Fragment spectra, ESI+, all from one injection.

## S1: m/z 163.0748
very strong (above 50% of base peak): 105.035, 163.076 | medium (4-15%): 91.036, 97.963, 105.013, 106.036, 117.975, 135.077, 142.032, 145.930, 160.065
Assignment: The ion is C10H11O2+. This scan alone may not settle the call. Eluted at 11.9 min.

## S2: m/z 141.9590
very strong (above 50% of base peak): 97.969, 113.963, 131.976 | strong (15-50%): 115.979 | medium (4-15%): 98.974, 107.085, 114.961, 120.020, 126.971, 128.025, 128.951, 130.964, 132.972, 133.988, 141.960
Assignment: Likely inorganic or metal-containing ion. Confidence 0.80. Eluted at 12.1 min.

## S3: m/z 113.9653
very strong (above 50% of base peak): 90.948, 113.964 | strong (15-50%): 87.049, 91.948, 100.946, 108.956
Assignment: Likely inorganic or metal-containing ion. Confidence 0.80. Eluted at 12.1 min.

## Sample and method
Sample origin: Homo sapiens
Acquired on: maXis
Material: feces
Study: Danone fermentation study
